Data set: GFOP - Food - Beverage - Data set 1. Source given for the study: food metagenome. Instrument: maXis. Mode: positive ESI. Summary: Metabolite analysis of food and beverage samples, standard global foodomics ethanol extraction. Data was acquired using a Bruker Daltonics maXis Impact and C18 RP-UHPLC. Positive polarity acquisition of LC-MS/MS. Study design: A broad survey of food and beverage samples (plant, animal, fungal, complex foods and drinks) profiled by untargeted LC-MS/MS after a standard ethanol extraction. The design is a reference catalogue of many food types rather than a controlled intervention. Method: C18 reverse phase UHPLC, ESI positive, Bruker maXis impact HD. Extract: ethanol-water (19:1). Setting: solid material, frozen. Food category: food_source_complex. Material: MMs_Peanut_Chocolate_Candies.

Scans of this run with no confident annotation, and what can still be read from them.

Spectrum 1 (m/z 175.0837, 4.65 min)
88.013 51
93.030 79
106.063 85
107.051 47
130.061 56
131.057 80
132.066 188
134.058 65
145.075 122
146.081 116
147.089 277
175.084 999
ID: Mass differences fit CO to 147.089. Small ions: 146.081 C6H12NO3+.

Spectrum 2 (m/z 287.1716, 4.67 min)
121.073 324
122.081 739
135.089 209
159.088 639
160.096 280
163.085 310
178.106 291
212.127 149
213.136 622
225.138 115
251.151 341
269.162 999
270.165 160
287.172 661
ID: Mass differences fit H2O to 269.162, 2 H2O to 251.151.

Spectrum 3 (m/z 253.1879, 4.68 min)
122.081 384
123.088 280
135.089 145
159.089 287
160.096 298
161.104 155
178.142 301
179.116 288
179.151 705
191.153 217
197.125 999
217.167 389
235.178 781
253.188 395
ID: Best ion formula, uncertain: C14H25N2O2+. The call may need more than this one scan. Much of the strong signal is not assigned to this ion.

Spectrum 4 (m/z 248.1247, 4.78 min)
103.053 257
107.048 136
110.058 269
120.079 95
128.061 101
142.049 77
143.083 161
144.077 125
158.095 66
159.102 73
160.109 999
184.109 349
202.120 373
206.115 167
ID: Likely formula C14H17NO3 ([M+H]+, ion C14H18NO3+). Class: Carboxylic acids and derivatives.
Annotated peaks: 206.115 C12H16NO2+ loss of C2H2O | 202.120 C13H16NO+ loss of CH2O2 | 184.109 C13H14N+ loss of CH2O2 + H2O | 158.095 C11H12N+ loss of C3H6O3 | 143.083 C11H11+ | 142.049 C6H8NO3+ | 128.061 C10H8+• | 120.079 C8H10N+ | 107.048 C7H7O+ | 103.053 C8H7+
Possible structures for C14H17NO3 [M+H]+ (probability): 2-(4-oxopent-2-en-2-ylamino)-3-phenylpropanoic acid, CC(=O)C=C(C)NC(Cc1ccccc1)C(=O)O (0.44) | other (0.56)

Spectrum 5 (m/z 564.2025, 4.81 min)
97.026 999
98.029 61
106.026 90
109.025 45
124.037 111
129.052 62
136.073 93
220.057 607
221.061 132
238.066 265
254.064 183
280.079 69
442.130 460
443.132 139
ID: Best ion formula, uncertain: C27H34NO12+.
Annotated peaks: 442.130 C19H24NO11+ | 280.079 C13H14NO6+ | 254.064 C11H12NO6+ | 220.057 C11H10NO4+ | 136.073 C8H10NO+

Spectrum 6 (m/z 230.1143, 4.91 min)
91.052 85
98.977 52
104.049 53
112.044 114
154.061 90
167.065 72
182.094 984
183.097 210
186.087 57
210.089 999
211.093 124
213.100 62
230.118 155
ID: Best ion formula, uncertain: C14H16NO2+. A better scan would help confirm this. Much of the strong signal is not assigned to this ion.

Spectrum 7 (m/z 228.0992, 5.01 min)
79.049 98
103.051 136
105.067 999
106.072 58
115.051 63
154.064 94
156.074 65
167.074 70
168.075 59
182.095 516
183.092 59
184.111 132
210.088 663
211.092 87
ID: Likely formula C14H13NO2 ([M+H]+, ion C14H14NO2+). A better scan would help confirm this.
Annotated peaks: 210.088 C14H12NO+ loss of H2O | 184.111 C13H14N+ loss of CO2 | 182.095 C13H12N+ loss of CH2O2 | 154.064 C11H8N+ loss of C3H6O2

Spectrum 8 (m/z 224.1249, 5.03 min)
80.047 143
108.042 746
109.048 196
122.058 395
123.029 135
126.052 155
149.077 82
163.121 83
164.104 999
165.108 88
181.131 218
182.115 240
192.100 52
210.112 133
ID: Mass differences fit C2H2O to 182.115, C2H4O2 to 164.104.

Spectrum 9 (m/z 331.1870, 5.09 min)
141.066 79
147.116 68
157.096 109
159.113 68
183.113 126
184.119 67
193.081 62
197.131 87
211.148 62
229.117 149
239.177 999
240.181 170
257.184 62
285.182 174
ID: Best ion formula, uncertain: C18H28NaO4+. A better scan would help confirm this.
Annotated peaks: 257.184 C16H26NaO+ loss of C2H2O3 | 229.117 C13H18NaO2+ | 197.131 C15H17+ | 193.081 C9H14NaO3+ | 147.116 C11H15+
Possible structures for C18H28O4 [M+Na]+ (probability): 2-(2-heptoxyethoxy)ethyl benzoate, CCCCCCCOCCOCCOC(=O)c1ccccc1 (0.36) | other (0.64)

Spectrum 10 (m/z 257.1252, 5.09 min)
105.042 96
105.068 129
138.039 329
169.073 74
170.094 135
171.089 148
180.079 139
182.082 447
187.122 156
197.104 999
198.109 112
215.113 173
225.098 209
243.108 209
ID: Mass differences fit CH4O to 225.098, C2H2O to 215.113, C2H4O2 to 197.104. Small ions: 170.094 C12H12N+.

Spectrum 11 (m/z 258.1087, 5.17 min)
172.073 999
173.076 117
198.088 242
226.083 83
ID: Best ion formula, uncertain: C15H16NO3+. A better scan would help confirm this. Much of the strong signal is not assigned to this ion.

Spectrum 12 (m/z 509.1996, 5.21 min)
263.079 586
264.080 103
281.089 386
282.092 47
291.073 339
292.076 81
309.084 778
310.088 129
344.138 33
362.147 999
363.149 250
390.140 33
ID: Likely formula C26H28N4O7 ([M+H]+, ion C26H29N4O7+).
Annotated peaks: 362.147 C21H20N3O3+ | 309.084 C17H13N2O4+ | 291.073 C17H11N2O3+ | 281.089 C16H13N2O3+ | 263.079 C16H11N2O2+
Possible structures for C26H28N4O7 [M+H]+ (probability): CC(C)C(NC(=O)CN1C(=O)c2ccccc2N2C(=O)c3ccccc3C12)C(=O)NC(C(=O)O)C(C)O (in silico) (0.11) | CC(C)C(NC(=O)c1cc2c([nH]c3ccccc32)c(-c2ccc(CO)o2)n1)C(=O)NC(C(=O)O)C(C)O (in silico) (0.03) | other (0.86)

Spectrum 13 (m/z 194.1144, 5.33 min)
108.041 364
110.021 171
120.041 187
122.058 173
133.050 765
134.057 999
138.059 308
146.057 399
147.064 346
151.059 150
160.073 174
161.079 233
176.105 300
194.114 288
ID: Unassigned.

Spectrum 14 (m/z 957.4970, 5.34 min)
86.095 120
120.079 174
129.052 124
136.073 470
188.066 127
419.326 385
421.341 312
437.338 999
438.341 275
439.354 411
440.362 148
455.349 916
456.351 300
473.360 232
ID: Small ions: 86.095 C5H12N+.

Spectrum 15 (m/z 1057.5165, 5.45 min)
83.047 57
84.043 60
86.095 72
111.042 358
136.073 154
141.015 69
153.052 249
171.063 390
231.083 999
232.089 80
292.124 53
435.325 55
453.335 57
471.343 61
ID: Likely formula C52H80O22 ([M+H]+, ion C52H81O22+).
Annotated peaks: 471.343 C30H47O4+ | 453.335 C30H45O3+ | 435.325 C23H47O7+ | 231.083 C10H15O6+ | 171.063 C8H11O4+ | 153.052 C8H9O3+
